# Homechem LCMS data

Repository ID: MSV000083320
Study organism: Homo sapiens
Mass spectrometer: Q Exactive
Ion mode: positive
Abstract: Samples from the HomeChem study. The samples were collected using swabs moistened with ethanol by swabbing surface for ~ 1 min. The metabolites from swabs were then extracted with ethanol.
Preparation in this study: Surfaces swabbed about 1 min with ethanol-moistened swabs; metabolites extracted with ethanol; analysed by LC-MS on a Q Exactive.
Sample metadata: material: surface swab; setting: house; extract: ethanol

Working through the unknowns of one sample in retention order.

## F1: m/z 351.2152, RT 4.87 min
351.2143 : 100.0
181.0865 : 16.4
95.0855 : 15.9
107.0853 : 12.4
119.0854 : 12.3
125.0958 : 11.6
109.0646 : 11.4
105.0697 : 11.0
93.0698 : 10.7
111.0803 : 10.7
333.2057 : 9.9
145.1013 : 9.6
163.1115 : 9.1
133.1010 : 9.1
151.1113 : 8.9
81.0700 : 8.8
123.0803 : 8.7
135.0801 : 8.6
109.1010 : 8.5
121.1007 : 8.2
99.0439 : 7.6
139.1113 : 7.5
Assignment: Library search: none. Candidate ion formulas, none certain: C20H31O5+ 0.87. If C20H31O5+: fragments: 333.2057 C20H29O4+, 181.0865 C10H13O3+, 163.1115 C11H15O+, 151.1113 C10H15O+, 145.1013 C11H13+, 139.1113 C9H15O+, 135.0801 C9H11O+, 133.1010 C10H13+, 123.0803 C8H11O+, 119.0854 C9H11+, 111.0803 C7H11O+, 109.1010 C8H13+, 109.0646 C7H9O+, 107.0853 C8H11+, 105.0697 C8H9+, 99.0439 C5H7O2+, 95.0855 C7H11+, 93.0698 C7H9+, 81.0700 C6H9+. Precursor loses H2O to 333.2057.

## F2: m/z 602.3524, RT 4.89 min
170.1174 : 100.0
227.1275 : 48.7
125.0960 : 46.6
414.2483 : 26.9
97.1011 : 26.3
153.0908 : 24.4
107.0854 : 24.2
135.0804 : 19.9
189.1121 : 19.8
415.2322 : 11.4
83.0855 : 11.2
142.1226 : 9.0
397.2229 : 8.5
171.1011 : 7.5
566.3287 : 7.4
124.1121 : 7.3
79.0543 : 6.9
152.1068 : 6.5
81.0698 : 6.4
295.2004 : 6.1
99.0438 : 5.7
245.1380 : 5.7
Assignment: Ion formula probably C30H52NO11+.
Assigned peaks: 79.0543: C6H7+; 81.0698: C6H9+; 83.0855: C6H11+; 97.1011: C7H13+; 99.0438: C5H7O2+; 107.0854: C8H11+; 124.1121: C8H14N+; 135.0804: C9H11O+; 142.1226: C8H16NO+; 152.1068: C9H14NO+; 153.0908: C9H13O2+; 170.1174: C9H16NO2+; 171.1011: C9H15O3+; 189.1121: C9H17O4+; 227.1275: C12H19O4+; 245.1380: C12H21O5+; 397.2229: C21H33O7+; 414.2483: C21H36NO7+; 415.2322: C21H35O8+

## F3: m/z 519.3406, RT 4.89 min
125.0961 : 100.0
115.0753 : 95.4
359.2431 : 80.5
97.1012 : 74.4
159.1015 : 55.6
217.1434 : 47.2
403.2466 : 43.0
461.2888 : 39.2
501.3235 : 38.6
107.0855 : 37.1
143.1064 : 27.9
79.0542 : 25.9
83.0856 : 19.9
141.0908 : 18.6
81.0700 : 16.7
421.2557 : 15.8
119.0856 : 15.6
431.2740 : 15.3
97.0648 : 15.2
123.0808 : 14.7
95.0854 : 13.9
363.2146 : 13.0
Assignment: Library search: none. Candidate ion formulas, none certain: C29H47N2O6+ 0.09. Fragments with one fitting formula: 159.1015 C8H15O3+, 143.1064 C8H15O2+, 141.0908 C8H13O2+, 123.0808 C8H11O+, 119.0856 C9H11+, 115.0753 C6H11O2+, 107.0855 C8H11+, 97.1012 C7H13+, 97.0648 C6H9O+, 95.0854 C7H11+, 83.0856 C6H11+, 81.0700 C6H9+, 79.0542 C6H7+.

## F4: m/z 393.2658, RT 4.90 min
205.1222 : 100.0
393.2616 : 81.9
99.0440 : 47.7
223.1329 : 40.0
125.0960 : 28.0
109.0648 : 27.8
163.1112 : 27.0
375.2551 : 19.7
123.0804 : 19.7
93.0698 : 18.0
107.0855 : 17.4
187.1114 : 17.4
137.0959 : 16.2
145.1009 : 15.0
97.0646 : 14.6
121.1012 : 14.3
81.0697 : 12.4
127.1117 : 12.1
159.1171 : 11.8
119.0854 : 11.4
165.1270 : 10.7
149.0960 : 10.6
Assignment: Ion formula probably C23H37O5+.
Assigned peaks: 81.0697: C6H9+; 93.0698: C7H9+; 97.0646: C6H9O+; 99.0440: C5H7O2+; 107.0855: C8H11+; 109.0648: C7H9O+; 119.0854: C9H11+; 123.0804: C8H11O+; 127.1117: C8H15O+; 137.0959: C9H13O+; 145.1009: C11H13+; 149.0960: C10H13O+; 159.1171: C12H15+; 163.1112: C11H15O+; 165.1270: C11H17O+; 187.1114: C13H15O+; 205.1222: C13H17O2+; 223.1329: C13H19O3+; 393.2616: C23H37O5+ (precursor)

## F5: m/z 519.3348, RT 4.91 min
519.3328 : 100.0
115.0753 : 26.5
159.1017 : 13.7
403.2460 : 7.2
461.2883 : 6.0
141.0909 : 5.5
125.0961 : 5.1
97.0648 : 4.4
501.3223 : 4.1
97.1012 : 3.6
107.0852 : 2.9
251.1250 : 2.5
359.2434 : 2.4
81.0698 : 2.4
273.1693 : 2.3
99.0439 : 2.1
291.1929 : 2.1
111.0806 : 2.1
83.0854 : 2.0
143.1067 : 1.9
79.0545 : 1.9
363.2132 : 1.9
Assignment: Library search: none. Candidate ion formulas, none certain: C27H51O7S+ 0.35. Fragments with one fitting formula: 159.1017 C8H15O3+, 143.1067 C8H15O2+, 141.0909 C8H13O2+, 115.0753 C6H11O2+, 111.0806 C7H11O+, 107.0852 C8H11+, 99.0439 C5H7O2+, 97.1012 C7H13+, 97.0648 C6H9O+, 83.0854 C6H11+, 81.0698 C6H9+, 79.0545 C6H7+.

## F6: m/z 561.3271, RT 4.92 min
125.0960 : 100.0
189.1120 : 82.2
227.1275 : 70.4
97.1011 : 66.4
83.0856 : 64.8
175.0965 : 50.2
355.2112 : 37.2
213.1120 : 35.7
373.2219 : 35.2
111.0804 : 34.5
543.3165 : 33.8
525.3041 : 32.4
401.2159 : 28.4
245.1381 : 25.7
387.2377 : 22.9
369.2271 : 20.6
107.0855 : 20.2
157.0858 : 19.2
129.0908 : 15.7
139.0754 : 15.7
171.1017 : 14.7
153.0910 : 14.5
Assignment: Ion formula probably C28H49O11+.
Assigned peaks: 83.0856: C6H11+; 97.1011: C7H13+; 107.0855: C8H11+; 111.0804: C7H11O+; 129.0908: C7H13O2+; 139.0754: C8H11O2+; 153.0910: C9H13O2+; 157.0858: C8H13O3+; 171.1017: C9H15O3+; 175.0965: C8H15O4+; 189.1120: C9H17O4+; 213.1120: C11H17O4+; 227.1275: C12H19O4+; 245.1381: C12H21O5+; 355.2112: C19H31O6+; 369.2271: C20H33O6+; 373.2219: C19H33O7+; 387.2377: C20H35O7+; 401.2159: C20H33O8+; 525.3041: C28H45O9+ (2 H2O lost); 543.3165: C28H47O10+ (H2O lost)

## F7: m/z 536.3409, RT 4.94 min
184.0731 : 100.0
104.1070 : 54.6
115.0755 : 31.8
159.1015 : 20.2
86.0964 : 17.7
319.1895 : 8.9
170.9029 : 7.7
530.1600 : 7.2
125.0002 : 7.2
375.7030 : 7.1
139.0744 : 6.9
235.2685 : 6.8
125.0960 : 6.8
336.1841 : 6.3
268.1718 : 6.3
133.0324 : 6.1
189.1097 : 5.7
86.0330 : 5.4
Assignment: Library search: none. No confident formula. Fragments with one fitting formula: 159.1015 C8H15O3+, 115.0755 C6H11O2+, 104.1070 C5H14NO+, 86.0964 C5H12N+. Possible markers: 104.1070 (choline).

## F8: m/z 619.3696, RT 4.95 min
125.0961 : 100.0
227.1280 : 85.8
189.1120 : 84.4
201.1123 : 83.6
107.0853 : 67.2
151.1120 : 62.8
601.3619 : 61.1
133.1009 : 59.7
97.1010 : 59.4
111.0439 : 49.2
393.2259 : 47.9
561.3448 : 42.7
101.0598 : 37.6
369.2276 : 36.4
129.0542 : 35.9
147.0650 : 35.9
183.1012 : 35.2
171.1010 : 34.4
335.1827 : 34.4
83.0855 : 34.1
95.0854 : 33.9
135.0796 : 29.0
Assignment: [M+H]+ of C28H58O12S; a weak lead is CCCCCCCCCCCCOCCOCCOCCOCCOCCOCCOCCOCCOS(=O)(=O)O or something close to it. A better scan would help confirm this.
Assigned peaks: 83.0855: C6H11+; 95.0854: C7H11+; 97.1010: C7H13+; 101.0598: C5H9O2+; 107.0853: C8H11+; 111.0439: C6H7O2+; 129.0542: C6H9O3+; 133.1009: C10H13+; 135.0796: C9H11O+; 147.0650: C6H11O4+; 151.1120: C10H15O+; 171.1010: C9H15O3+; 183.1012: C10H15O3+; 189.1120: C9H17O4+; 201.1123: C10H17O4+; 227.1280: C12H19O4+; 335.1827: C23H27S+; 601.3619: C28H57O11S+ (H2O lost)
Structure candidates for C28H58O12S [M+H]+, most likely first: CCCCCCCCCCCCOCCOCCOCCOCCOCCOCCOCCOCCOS(=O)(=O)O: 0.53; not listed: 0.47

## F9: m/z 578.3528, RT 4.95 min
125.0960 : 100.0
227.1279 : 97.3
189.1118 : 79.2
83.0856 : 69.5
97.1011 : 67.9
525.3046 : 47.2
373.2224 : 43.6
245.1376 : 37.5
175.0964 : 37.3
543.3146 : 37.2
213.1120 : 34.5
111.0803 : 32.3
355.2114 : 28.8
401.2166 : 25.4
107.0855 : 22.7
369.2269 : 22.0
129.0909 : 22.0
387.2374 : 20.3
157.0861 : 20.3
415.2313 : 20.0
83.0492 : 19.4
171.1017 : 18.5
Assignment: Ion formula probably C28H52NO11+.
Assigned peaks: 83.0492: C5H7O+; 83.0856: C6H11+; 97.1011: C7H13+; 107.0855: C8H11+; 111.0803: C7H11O+; 129.0909: C7H13O2+; 157.0861: C8H13O3+; 171.1017: C9H15O3+; 175.0964: C8H15O4+; 189.1118: C9H17O4+; 213.1120: C11H17O4+; 227.1279: C12H19O4+; 245.1376: C12H21O5+; 355.2114: C19H31O6+; 369.2269: C20H33O6+; 373.2224: C19H33O7+; 387.2374: C20H35O7+; 401.2166: C20H33O8+; 415.2313: C21H35O8+; 525.3046: C28H45O9+ (2 H2O + NH3 lost); 543.3146: C28H47O10+ (H2O + NH3 lost)

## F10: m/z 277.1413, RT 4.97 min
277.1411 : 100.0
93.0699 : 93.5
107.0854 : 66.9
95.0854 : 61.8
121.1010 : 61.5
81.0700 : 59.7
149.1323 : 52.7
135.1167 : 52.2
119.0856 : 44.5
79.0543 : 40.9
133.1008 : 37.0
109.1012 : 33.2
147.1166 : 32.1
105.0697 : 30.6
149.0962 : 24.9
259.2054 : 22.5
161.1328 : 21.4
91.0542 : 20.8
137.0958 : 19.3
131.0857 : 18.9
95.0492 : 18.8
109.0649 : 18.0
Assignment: Likely formula C14H22O4 ([M+Na]+, ion C14H22NaO4+).
Assigned peaks: 79.0543: C6H7+; 81.0700: C6H9+; 91.0542: C7H7+; 93.0699: C7H9+; 95.0492: C6H7O+; 95.0854: C7H11+; 105.0697: C8H9+; 107.0854: C8H11+; 109.0649: C7H9O+; 109.1012: C8H13+; 119.0856: C9H11+; 131.0857: C10H11+; 133.1008: C10H13+; 135.1167: C10H15+; 137.0958: C9H13O+; 147.1166: C11H15+; 149.0962: C10H13O+; 149.1323: C11H17+; 161.1328: C12H17+; 277.1411: C14H22NaO4+ (precursor)

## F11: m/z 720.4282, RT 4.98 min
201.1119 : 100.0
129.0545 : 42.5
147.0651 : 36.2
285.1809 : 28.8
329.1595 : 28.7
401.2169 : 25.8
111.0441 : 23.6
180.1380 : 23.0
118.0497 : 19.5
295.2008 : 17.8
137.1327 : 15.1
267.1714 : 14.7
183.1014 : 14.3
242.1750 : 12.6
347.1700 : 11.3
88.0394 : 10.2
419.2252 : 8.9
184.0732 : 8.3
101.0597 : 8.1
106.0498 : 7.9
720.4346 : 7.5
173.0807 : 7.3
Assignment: Ion formula probably C34H62N3O13+.
Assigned peaks: 88.0394: C3H6NO2+; 101.0597: C5H9O2+; 106.0498: C3H8NO3+; 111.0441: C6H7O2+; 118.0497: C4H8NO3+; 129.0545: C6H9O3+; 137.1327: C10H17+; 147.0651: C6H11O4+; 173.0807: C8H13O4+; 180.1380: C11H18NO+; 183.1014: C10H15O3+; 201.1119: C10H17O4+; 242.1750: C13H24NO3+; 285.1809: C14H25N2O4+; 295.2008: C16H27N2O3+; 329.1595: C16H25O7+; 347.1700: C16H27O8+; 401.2169: C20H33O8+; 720.4346: C34H62N3O13+ (precursor)

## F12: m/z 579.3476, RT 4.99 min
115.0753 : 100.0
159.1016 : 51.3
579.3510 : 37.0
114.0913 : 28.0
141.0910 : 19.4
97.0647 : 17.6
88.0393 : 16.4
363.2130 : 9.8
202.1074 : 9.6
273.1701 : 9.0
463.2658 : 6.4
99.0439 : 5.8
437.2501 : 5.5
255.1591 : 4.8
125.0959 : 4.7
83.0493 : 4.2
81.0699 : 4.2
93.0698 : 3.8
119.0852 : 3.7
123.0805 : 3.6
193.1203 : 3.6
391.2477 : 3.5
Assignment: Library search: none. Candidate ion formulas, none certain: C27H51N2O11+ 0.19. Fragments with one fitting formula: 159.1016 C8H15O3+, 141.0910 C8H13O2+, 115.0753 C6H11O2+, 114.0913 C6H12NO+, 99.0439 C5H7O2+, 97.0647 C6H9O+, 88.0393 C3H6NO2+.

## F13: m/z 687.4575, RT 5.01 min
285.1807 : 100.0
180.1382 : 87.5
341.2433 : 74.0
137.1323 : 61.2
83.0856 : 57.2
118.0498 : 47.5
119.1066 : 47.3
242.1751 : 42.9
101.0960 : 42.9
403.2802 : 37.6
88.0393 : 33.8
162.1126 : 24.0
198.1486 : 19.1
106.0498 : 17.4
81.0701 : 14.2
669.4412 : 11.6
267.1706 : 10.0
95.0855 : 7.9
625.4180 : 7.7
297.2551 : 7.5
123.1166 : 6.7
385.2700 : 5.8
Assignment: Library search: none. Candidate ion formulas, none certain: C39H63N2O8+ 0.57. If C39H63N2O8+: assigned ions: 403.2802 C20H39N2O6+, 385.2700 C20H37N2O5+, 341.2433 C18H33N2O4+, 285.1807 C14H25N2O4+, 267.1706 C14H23N2O3+, 242.1751 C13H24NO3+, 198.1486 C11H20NO2+, 180.1382 C11H18NO+, 162.1126 C7H16NO3+, 137.1323 C10H17+, 123.1166 C9H15+, 119.1066 C6H15O2+, 118.0498 C4H8NO3+, 106.0498 C3H8NO3+, 101.0960 C6H13O+, 95.0855 C7H11+, 88.0393 C3H6NO2+, 83.0856 C6H11+, 81.0701 C6H9+.

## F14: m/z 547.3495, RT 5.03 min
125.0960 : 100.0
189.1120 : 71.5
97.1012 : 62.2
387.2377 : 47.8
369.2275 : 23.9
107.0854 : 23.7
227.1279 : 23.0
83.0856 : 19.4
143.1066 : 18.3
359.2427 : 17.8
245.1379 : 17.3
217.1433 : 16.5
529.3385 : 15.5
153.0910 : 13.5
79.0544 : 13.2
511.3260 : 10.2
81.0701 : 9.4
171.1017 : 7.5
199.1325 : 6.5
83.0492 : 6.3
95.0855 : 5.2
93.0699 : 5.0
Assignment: Likely formula C28H50O10 ([M+H]+, ion C28H51O10+).
Assigned peaks: 79.0544: C6H7+; 81.0701: C6H9+; 83.0492: C5H7O+; 83.0856: C6H11+; 93.0699: C7H9+; 95.0855: C7H11+; 97.1012: C7H13+; 107.0854: C8H11+; 143.1066: C8H15O2+; 153.0910: C9H13O2+; 171.1017: C9H15O3+; 189.1120: C9H17O4+; 199.1325: C11H19O3+; 217.1433: C11H21O4+; 227.1279: C12H19O4+; 245.1379: C12H21O5+; 359.2427: C19H35O6+; 369.2275: C20H33O6+; 387.2377: C20H35O7+; 511.3260: C28H47O8+ (2 H2O lost); 529.3385: C28H49O9+ (H2O lost)

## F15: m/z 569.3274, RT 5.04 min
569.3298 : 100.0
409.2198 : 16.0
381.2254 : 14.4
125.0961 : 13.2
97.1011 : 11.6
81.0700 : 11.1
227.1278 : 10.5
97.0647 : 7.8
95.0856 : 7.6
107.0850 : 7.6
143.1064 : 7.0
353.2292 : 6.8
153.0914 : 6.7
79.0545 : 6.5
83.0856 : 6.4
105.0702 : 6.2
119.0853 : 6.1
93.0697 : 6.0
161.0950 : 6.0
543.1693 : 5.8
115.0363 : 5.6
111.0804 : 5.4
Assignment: Ion formula probably C28H50NaO10+.
Assigned peaks: 79.0545: C6H7+; 81.0700: C6H9+; 83.0856: C6H11+; 93.0697: C7H9+; 95.0856: C7H11+; 97.0647: C6H9O+; 97.1011: C7H13+; 105.0702: C8H9+; 107.0850: C8H11+; 111.0804: C7H11O+; 115.0363: C3H8NaO3+; 119.0853: C9H11+; 143.1064: C8H15O2+; 153.0914: C9H13O2+; 161.0950: C11H13O+; 227.1278: C12H19O4+; 353.2292: C18H34NaO5+; 381.2254: C19H34NaO6+; 409.2198: C20H34NaO7+; 569.3298: C28H50NaO10+ (precursor)
